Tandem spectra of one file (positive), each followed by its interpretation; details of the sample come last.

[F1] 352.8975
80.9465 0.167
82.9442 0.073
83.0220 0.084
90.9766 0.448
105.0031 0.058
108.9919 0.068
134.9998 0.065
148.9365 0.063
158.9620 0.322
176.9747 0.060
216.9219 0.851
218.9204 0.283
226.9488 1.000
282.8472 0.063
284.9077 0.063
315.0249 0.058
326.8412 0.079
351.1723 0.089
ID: Reads as inorganic or metal-containing ion. (p = 0.80). Retention 14.2 min.

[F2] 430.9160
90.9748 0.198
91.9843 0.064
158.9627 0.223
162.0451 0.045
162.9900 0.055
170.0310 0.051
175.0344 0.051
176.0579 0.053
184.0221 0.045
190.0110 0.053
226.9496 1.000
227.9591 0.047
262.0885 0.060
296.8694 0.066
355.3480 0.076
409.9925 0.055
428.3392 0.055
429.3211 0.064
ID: Reads as inorganic or metal-containing ion. This scan alone may not settle the call. (p = 0.54). Retention 13.9 min.

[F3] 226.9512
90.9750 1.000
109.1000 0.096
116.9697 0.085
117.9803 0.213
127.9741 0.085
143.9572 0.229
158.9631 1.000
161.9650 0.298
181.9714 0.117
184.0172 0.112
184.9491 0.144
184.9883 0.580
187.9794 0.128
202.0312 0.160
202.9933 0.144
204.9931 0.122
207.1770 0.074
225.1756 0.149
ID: Reads as inorganic or metal-containing ion. (p = 0.80). Retention 12.1 min.

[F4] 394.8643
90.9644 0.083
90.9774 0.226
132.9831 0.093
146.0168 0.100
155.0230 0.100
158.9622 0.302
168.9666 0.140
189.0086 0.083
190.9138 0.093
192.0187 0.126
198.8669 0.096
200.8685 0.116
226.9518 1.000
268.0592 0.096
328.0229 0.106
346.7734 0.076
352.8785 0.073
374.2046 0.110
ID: Reads as inorganic or metal-containing ion. This scan alone may not settle the call. (p = 0.75). Retention 14.0 min.

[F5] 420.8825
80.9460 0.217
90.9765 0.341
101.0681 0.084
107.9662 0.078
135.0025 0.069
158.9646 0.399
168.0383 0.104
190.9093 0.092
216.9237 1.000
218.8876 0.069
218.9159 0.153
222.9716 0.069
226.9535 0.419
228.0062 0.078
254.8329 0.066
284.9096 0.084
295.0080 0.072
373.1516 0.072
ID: Reads as inorganic or metal-containing ion. This scan alone may not settle the call. (p = 0.67). Retention 14.0 min.

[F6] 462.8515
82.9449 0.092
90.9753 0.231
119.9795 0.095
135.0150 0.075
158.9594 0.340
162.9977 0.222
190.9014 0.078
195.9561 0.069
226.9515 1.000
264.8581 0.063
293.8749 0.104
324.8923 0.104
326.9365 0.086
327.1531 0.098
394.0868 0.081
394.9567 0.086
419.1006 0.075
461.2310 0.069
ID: Reads as inorganic or metal-containing ion. This scan alone may not settle the call. (p = 0.76). Retention 13.3 min.

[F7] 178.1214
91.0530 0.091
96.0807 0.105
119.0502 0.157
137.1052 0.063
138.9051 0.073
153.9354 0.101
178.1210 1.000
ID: Ion formula C11H16NO+; adduct and structure open. This scan alone may not settle the call. (p = 0.92). Retention 11.1 min.
Possible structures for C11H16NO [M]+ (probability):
trimethyl(phenacyl)azanium, C[N+](C)(C)CC(=O)c1ccccc1 16%
[(E)-2-(4-hydroxyphenyl)ethenyl]-trimethylazanium, C[N+](C)(C)C=Cc1ccc(O)cc1 6%
trimethyl-(4-methylbenzoyl)azanium, Cc1ccc(C(=O)[N+](C)(C)C)cc1 5%
(2-formylphenyl)methyl-trimethylazanium, C[N+](C)(C)Cc1ccccc1C=O 4%
something else 69%
Peak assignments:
91.0530 = C7H7+ (loss of C4H9NO)
96.0807 = C6H10N+ (loss of C5H6O)
119.0502 = C8H7O+ (loss of C3H9N)
178.1210 = C11H16NO+ (precursor)

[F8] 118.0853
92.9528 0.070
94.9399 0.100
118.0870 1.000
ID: Ion formula C5H12NO2+; adduct and structure open. This scan alone may not settle the call. Retention 10.4 min.

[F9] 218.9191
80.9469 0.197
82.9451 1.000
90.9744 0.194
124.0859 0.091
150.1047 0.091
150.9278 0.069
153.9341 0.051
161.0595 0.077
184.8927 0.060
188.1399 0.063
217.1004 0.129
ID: Ion formula probably C3HCl2F3NaO2+. (p = 0.58). Retention 13.6 min.
Possible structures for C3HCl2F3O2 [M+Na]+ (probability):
dichloromethyl 2,2,2-trifluoroacetate, O=C(OC(Cl)Cl)C(F)(F)F 36%
something else 64%
Peak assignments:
82.9451 = CHCl2+
90.9744 = C3HClF+

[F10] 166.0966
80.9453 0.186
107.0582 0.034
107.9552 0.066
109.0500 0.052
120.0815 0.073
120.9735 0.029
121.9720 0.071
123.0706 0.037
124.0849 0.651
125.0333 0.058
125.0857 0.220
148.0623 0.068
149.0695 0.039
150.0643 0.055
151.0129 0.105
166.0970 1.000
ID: Ion formula C8H12N3O+; adduct and structure open. This scan alone may not settle the call. Retention 12.4 min.

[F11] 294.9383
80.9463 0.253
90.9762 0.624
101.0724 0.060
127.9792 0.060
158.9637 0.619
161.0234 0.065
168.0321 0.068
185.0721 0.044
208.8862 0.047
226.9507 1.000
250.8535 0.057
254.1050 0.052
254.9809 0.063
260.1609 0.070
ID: Reads as salt cluster ion (C4O4F6Na3+). (p = 0.97). Retention 13.3 min.

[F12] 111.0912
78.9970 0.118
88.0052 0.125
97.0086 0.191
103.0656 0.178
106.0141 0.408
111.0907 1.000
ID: Ion formula probably C6H11N2+. Retention 14.1 min.

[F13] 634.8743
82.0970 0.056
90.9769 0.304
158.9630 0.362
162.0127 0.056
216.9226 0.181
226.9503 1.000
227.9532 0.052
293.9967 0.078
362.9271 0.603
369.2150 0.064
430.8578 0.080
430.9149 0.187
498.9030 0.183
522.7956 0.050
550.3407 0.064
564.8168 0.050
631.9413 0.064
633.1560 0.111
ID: Reads as inorganic or metal-containing ion. (p = 0.80). Retention 14.6 min.

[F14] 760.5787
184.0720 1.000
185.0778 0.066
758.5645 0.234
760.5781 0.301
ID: A weak lead: PC 34:1, C42H82NO8P, [M+H]+. This scan alone may not settle the call. (p = 0.54). Retention 9.8 min.
Peak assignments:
184.0720 = C5H15NO4P+
760.5781 = C42H83NO8P+ (precursor)

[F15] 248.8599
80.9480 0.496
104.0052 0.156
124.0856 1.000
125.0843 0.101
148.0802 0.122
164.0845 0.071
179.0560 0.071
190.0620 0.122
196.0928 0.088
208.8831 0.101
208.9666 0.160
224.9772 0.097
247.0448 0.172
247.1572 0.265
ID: Reads as inorganic or metal-containing ion. This scan alone may not settle the call. (p = 0.76). Retention 12.6 min.

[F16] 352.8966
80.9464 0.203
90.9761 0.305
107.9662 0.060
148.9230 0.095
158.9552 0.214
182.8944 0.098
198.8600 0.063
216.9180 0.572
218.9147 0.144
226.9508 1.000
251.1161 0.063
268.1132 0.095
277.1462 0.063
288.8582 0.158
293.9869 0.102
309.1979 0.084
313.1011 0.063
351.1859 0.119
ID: Reads as inorganic or metal-containing ion. This scan alone may not settle the call. (p = 0.77). Retention 13.4 min.

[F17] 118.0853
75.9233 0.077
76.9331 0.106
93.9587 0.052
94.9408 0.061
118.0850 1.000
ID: Ion formula probably C5H12NO2+. This scan alone may not settle the call. Retention 11.1 min.

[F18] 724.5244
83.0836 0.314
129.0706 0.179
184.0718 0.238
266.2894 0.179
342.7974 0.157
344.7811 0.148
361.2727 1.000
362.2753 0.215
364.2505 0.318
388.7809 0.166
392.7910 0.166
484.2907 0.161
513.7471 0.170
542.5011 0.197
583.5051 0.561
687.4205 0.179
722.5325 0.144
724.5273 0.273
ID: Ion formula probably C41H75NO7P+. Retention 12.2 min.

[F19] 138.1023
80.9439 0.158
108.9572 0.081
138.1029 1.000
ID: Ion formula probably C7H12N3+. This scan alone may not settle the call. Retention 14.6 min.

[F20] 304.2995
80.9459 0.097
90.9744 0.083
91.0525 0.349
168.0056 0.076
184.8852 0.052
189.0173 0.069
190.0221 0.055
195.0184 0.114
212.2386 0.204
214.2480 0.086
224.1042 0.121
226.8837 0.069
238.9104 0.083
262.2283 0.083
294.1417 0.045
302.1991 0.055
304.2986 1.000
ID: Ion formula C21H38N+; adduct and structure open. Retention 14.5 min.

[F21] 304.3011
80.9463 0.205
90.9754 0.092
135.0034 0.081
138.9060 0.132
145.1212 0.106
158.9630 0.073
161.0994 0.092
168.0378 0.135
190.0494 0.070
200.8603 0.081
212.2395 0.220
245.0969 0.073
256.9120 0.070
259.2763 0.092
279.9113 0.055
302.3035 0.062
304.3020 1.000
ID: Ion formula probably C21H38N+. Retention 13.1 min.

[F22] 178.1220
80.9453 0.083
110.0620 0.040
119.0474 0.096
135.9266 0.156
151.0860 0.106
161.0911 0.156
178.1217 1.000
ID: Ion formula probably C11H16NO+. This scan alone may not settle the call. Retention 13.9 min.

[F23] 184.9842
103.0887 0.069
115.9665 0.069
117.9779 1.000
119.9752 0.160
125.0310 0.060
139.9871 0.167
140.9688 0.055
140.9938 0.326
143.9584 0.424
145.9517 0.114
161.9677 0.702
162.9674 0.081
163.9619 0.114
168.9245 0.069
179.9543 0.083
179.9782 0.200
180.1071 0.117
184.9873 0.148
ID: Reads as inorganic or metal-containing ion. (p = 0.80). Retention 13.5 min.

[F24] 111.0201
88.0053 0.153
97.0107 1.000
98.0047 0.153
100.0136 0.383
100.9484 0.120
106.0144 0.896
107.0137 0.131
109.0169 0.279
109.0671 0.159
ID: Ion formula probably C2H8O3P+. This scan alone may not settle the call. Much of the strong signal is not assigned to this ion. Retention 12.4 min.

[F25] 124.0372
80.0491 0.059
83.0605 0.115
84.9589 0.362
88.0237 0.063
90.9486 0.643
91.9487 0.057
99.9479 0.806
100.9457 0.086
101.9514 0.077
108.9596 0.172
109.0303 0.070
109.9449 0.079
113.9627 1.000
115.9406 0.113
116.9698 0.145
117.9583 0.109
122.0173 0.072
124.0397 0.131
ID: Reads as inorganic or metal-containing ion. (p = 0.80). Retention 15.0 min.

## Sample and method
Species: Mus musculus
Mass spectrometer: Bruker impact HD (Q-TOF)
Preparation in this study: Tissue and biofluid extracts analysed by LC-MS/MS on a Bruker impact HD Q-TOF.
Time: embryonic day 17.5
Dataset: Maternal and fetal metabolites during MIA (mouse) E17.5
Tags: Microbiome, pregnancy, fetomaternal
Accession: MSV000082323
